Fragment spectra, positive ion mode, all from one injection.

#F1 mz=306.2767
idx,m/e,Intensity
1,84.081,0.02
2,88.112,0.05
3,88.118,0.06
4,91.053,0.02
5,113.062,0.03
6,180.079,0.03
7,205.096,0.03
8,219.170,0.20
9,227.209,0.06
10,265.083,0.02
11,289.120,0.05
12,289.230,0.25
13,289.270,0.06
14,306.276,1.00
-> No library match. No formula scored well. Small ions: 88.112 C5H14N+, 84.081 C5H10N+. RT = 3.4 min

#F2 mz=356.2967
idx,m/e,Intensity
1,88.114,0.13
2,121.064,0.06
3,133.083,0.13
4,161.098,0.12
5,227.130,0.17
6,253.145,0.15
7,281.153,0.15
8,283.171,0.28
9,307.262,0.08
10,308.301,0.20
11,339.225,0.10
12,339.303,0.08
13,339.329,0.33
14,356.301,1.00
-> Best ion formula, uncertain: C21H42NOS+. A better scan would help confirm this. Much of the strong signal is not assigned to this ion. RT = 3.4 min

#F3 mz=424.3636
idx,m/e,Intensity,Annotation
1,88.115,0.04,
2,89.061,0.04,
3,133.086,0.18,
4,133.103,0.04,
5,177.112,0.06,
6,239.150,0.71,C10H23O6+
7,239.185,0.03,
8,280.154,0.03,
9,323.228,0.42,
10,325.297,0.03,
11,371.304,0.04,
12,383.243,0.05,
13,407.335,0.25,
14,424.363,1.00,C22H50NO6+ precursor
-> [M+NH4]+ of C22H46O6; a weak lead is Laureth-5, CCCCCCCCCCCCOCCOCCOCCOCCOCCO or something close to it. A better scan would help confirm this. Confidence 0.52. RT = 3.4 min.
Possible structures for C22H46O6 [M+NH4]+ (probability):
0.52 Laureth-5, CCCCCCCCCCCCOCCOCCOCCOCCOCCO
0.03 CCCCCCCCCCC(C)OCCOCCOCCOCCOCCO
0.45 not listed

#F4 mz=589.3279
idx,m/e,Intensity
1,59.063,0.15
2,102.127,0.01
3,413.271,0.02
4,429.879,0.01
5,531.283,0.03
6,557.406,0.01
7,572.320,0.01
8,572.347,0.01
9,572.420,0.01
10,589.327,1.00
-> Best ion formula, uncertain: C35H45N2O6+. This ion alone may not settle the call. RT = 3.5 min

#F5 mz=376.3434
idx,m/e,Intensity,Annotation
1,57.074,0.05,
2,67.062,0.03,
3,81.073,0.06,
4,85.106,0.02,
5,95.085,0.03,
6,133.066,0.07,
7,137.131,0.02,
8,256.967,0.04,
9,257.198,0.03,
10,267.271,0.20,
11,285.282,0.03,
12,341.273,0.05,
13,341.304,1.00,C21H41O3+ loss of H2O + NH3
14,359.312,0.53,
-> Best ion formula, uncertain: C21H46NO4+. This ion alone may not settle the call. Confidence 0.55. RT = 3.7 min

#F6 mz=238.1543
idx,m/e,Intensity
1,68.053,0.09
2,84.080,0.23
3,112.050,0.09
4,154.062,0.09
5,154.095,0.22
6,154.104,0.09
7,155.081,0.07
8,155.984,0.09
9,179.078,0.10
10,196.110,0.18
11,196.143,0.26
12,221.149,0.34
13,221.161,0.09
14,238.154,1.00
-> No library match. No formula scored well. Neutral losses: C2H2O to 196.143. RT = 3.4 min

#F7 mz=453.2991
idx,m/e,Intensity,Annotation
1,59.063,0.05,
2,133.086,0.04,C6H13O3+
3,239.147,0.07,
4,327.291,1.00,C20H39O3+
5,370.231,0.03,
6,393.274,0.04,
7,412.230,0.04,
8,417.373,0.08,
9,418.369,0.09,
10,435.285,0.19,C22H44O6P+ loss of H2O
11,435.368,0.04,
12,435.390,0.22,
13,436.312,0.04,
14,436.373,0.07,
-> Best ion formula, uncertain: C22H46O7P+. A better scan would help confirm this. Confidence 0.70. RT = 3.2 min

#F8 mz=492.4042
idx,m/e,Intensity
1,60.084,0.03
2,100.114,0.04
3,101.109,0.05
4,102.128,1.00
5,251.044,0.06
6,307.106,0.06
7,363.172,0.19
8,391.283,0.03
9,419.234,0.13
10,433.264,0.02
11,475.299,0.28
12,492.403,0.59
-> Best ion formula, uncertain: C30H54NO4+. A better scan would help confirm this. Confidence 0.79. RT = 3.9 min

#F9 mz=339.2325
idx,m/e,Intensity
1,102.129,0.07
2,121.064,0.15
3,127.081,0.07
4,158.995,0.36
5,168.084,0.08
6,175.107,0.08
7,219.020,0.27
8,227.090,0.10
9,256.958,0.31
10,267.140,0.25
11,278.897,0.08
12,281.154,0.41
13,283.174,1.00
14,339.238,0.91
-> Best ion formula, uncertain: C23H31O2+. Possibly formed in the source. RT = 3.4 min

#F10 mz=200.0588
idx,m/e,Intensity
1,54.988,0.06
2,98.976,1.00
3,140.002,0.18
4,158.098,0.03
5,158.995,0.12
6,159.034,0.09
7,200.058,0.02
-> Likely calcium adduct ion: CaC7H14NO3+. Confidence 0.58. RT = 3.9 min

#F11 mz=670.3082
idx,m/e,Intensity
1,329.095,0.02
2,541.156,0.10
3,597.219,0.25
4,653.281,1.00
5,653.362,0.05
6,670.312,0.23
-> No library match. Ranked ion formulas (unconfirmed): C32H48NO14+ (score 0.52, explains 87%). Top candidate: [M+NH4]+ of C32H44O14. If C32H48NO14+: fragments: 653.281 C32H45O14+, 597.219 C28H37O14+, 541.156 C24H29O14+. Neutral losses: NH3 to 653.281. RT = 3.7 min

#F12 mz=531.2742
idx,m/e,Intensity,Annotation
1,117.073,0.02,
2,119.086,0.31,C9H11+
3,133.063,0.09,
4,235.147,0.03,
5,243.107,0.02,
6,263.117,0.01,
7,263.131,0.03,
8,279.124,0.01,
9,307.113,0.02,
10,397.195,0.08,C31H25+
11,411.175,0.04,
12,471.096,0.03,
13,473.381,0.01,
14,531.273,1.00,C33H39O6+ precursor
-> Best ion formula, uncertain: C33H39O6+. This ion alone may not settle the call. Confidence 0.71. RT = 3.5 min

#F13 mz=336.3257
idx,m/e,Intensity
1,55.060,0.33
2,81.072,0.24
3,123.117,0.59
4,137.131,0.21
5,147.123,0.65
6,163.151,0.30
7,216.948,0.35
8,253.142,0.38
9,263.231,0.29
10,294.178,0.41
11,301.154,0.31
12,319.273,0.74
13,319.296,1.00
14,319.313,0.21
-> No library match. No formula scored well. Small ions: 123.117 C9H15+. RT = 3.9 min

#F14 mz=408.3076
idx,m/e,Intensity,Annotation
1,57.074,0.02,
2,71.087,0.03,
3,113.133,0.03,
4,149.023,1.00,C8H5O3+
5,167.033,0.15,C8H7O4+
6,221.176,0.10,C11H25O4+
7,250.179,0.11,
8,261.149,0.03,
9,266.172,0.03,
10,279.159,0.09,C16H23O4+
11,362.305,0.03,
12,391.284,0.54,C24H39O4+ loss of NH3
13,408.309,0.15,C24H42NO4+ precursor
-> C24H42NO4+; most likely C24H38O4 as [M+NH4]+. No structure assigned. Likely class: Benzene and substituted derivatives. Confidence 0.87. RT = 3.3 min.
Possible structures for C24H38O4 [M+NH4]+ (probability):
0.30 Bis(2-ethylhexyl) terephthalate, CCCCC(CC)COC(=O)c1ccc(C(=O)OCC(CC)CCCC)cc1
0.09 bis(2-ethylhexyl) benzene-1,3-dicarboxylate, CCCCC(CC)COC(=O)c1cccc(C(=O)OCC(CC)CCCC)c1
0.06 dioctyl benzene-1,4-dicarboxylate, CCCCCCCCOC(=O)c1ccc(C(=O)OCCCCCCCC)cc1
0.04 bis(6-methylheptyl) benzene-1,3-dicarboxylate, CC(C)CCCCCOC(=O)c1cccc(C(=O)OCCCCCC(C)C)c1
0.04 dioctyl benzene-1,3-dicarboxylate, CCCCCCCCOC(=O)c1cccc(C(=O)OCCCCCCCC)c1
0.47 not listed

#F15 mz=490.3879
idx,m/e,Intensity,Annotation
1,83.090,0.04,
2,100.112,0.38,C6H14N+
3,313.273,0.08,C19H37O3+
4,318.116,0.01,
5,391.285,0.08,C24H39O4+ loss of C6H13N
6,408.308,0.02,
7,414.351,0.03,
8,430.215,0.01,
9,432.357,0.06,
10,455.338,0.17,
11,473.275,0.03,
12,473.328,0.03,
13,473.352,0.02,
14,490.390,1.00,C30H52NO4+ precursor
-> C30H52NO4+; most likely C30H51NO4 as [M+H]+. No structure assigned. Confidence 0.73. RT = 3.3 min

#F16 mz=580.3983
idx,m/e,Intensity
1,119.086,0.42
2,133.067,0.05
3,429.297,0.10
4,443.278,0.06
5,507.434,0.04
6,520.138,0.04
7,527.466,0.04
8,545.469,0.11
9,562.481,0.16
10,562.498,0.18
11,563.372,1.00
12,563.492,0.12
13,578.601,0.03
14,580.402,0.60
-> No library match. Ranked ion formulas (unconfirmed): C29H59NO8P+ (score 0.45, explains 48%); C31H54N3O7+ (score 0.28, explains 43%). Neutral losses: NH3 to 563.372. Small ions: 119.086 C9H11+. RT = 3.9 min

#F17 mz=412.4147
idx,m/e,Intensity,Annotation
1,69.071,0.03,
2,88.113,0.07,
3,95.086,0.02,
4,100.113,0.07,
5,109.102,0.04,
6,111.118,0.02,
7,123.120,0.03,
8,137.133,0.03,
9,151.148,0.03,
10,325.286,0.07,
11,377.340,0.05,
12,395.276,0.02,
13,395.324,0.02,
14,395.388,1.00,C26H51O2+ loss of NH3
-> C26H54NO2+; most likely C26H50O2 as [M+NH4]+. No structure assigned. Likely class: Fatty Acyls. Confidence 0.80. RT = 3.8 min

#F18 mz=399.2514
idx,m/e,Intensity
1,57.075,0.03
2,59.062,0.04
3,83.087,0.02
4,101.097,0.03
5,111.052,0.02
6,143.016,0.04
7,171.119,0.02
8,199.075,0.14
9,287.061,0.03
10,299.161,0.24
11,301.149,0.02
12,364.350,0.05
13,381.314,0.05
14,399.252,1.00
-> Likely Tri(butoxyethyl)phosphate, CCCCOCCOP(=O)(OCCOCCCC)OCCOCCCC or a close isomer (C18H39O7P, [M+H]+). RT = 3.4 min

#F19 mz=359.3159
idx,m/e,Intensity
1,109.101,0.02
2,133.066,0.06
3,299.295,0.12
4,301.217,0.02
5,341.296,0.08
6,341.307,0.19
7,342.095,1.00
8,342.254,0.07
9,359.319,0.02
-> Composition C21H43O4+; not identified further. RT = 3.7 min

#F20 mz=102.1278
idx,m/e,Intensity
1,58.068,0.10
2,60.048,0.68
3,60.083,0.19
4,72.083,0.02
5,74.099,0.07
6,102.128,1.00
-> Best ion formula, uncertain: C6H16N+. RT = 3.7 min

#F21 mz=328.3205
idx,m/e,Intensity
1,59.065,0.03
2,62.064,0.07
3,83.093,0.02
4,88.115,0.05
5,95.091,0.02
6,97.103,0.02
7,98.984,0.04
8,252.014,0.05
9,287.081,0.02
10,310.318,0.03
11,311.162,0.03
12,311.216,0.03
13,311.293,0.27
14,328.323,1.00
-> Composition C20H42NO2+; not identified further. RT = 3.3 min

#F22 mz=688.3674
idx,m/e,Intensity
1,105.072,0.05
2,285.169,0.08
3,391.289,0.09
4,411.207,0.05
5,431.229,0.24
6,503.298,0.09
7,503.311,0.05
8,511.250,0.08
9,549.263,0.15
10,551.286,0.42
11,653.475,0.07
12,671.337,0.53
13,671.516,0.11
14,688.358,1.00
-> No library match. Ranked ion formulas (unconfirmed): C41H49F3N3O3+ (score 0.17, explains 90%). RT = 3.6 min

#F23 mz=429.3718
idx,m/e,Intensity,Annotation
1,88.114,0.06,
2,132.137,0.05,
3,165.091,0.72,C10H13O2+
4,177.092,0.05,C11H13O2+
5,205.122,0.07,C13H17O2+
6,362.310,0.07,
7,383.333,0.10,C27H43O+ loss of C2H6O
8,384.330,0.06,
9,394.253,0.07,
10,394.358,0.05,
11,394.378,0.09,
12,411.327,0.06,
13,412.346,0.10,
14,429.374,1.00,C29H49O2+ precursor
-> Best ion formula, uncertain: C29H49O2+. Confidence 0.85. RT = 3.6 min

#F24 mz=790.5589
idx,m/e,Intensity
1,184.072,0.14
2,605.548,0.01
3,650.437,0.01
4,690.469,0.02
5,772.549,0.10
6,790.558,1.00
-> Best ion formula, uncertain: C42H81NO10P+. RT = 3.6 min

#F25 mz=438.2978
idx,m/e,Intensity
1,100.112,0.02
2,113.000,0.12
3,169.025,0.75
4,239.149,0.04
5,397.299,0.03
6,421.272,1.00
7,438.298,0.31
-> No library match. Ranked ion formulas (unconfirmed): C21H45NO6P+ (score 0.72, explains 90%); C26H41NNaO3+ (score 0.21, explains 96%). If C21H45NO6P+: fragments: 421.272 C21H42O6P+, 169.025 C4H10O5P+, 113.000 CH6O4P+. Neutral losses: NH3 to 421.272. RT = 3.3 min

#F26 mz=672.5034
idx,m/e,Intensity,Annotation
1,171.102,0.03,C9H15O3+
2,227.127,0.10,C12H19O4+
3,381.227,0.10,
4,399.237,0.25,C21H35O7+
5,467.372,0.18,C28H51O5+
6,483.369,0.18,C28H51O6+
7,547.022,0.01,
8,559.066,0.02,
9,612.380,0.02,
10,636.411,0.02,
11,637.465,0.26,C37H65O8+ loss of H2O + NH3
12,655.290,0.07,
13,655.483,0.06,C37H67O9+ loss of NH3
14,672.505,1.00,C37H70NO9+ precursor
-> Best ion formula, uncertain: C37H70NO9+. RT = 3.6 min

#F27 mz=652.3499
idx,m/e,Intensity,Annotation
1,219.173,0.03,
2,223.054,0.03,
3,361.093,0.03,
4,467.141,0.07,C22H29O7P2+
5,523.203,0.12,C26H37O7P2+
6,579.264,0.22,C30H45O7P2+ loss of C4H11N
7,635.327,1.00,C34H53O7P2+ loss of NH3
8,652.344,0.15,
-> Best ion formula, uncertain: C34H56NO7P2+. Confidence 0.57. RT = 3.7 min

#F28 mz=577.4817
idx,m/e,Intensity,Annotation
1,283.165,0.04,
2,307.267,0.06,
3,339.235,0.12,
4,391.357,1.00,C26H47O2+
5,398.214,0.03,
6,405.375,0.06,C27H49O2+
7,435.358,0.08,
8,443.386,0.03,
9,463.381,0.09,C29H51O4+
10,523.447,0.04,
11,532.275,0.05,
12,541.452,0.08,
13,541.469,0.07,
14,559.475,0.50,C36H63O4+ loss of H2O
-> C36H65O5+; most likely C36H64O5 as [M+H]+. No structure assigned. Confidence 0.73. RT = 3.5 min

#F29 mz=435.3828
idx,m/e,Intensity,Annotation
1,88.112,0.03,
2,161.139,0.03,
3,305.285,0.04,
4,312.295,0.11,
5,352.200,0.11,
6,389.391,0.09,
7,393.226,0.03,
8,393.261,0.05,
9,417.258,0.03,
10,417.373,1.00,C28H49O2+ loss of H2O
11,418.155,0.09,
12,418.287,0.07,
13,418.348,0.03,
14,435.383,0.81,C28H51O3+ precursor
-> Best ion formula, uncertain: C28H51O3+. Confidence 0.54. RT = 4.0 min.
Possible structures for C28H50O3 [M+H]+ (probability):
0.09 CCCCCC=CCC=CCCCCCCCC(O)CC1OC(=O)C1CCCCCC
0.04 COC1CC2C3CCC(C(C)CCCC(C)C)C3(C)CCC2C2(C)CCC(O)CC12O
0.87 not listed

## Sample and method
Organism: Homo sapiens
This injection: clinical group: Sudden Infant Death Syndrome; material: postmortem serum; method: positive mode
Project: Metabolomics Workbench ST000673 - GNPS - Lipidomics in (SIDS) Sudden Infant Death Syndrome
Tags: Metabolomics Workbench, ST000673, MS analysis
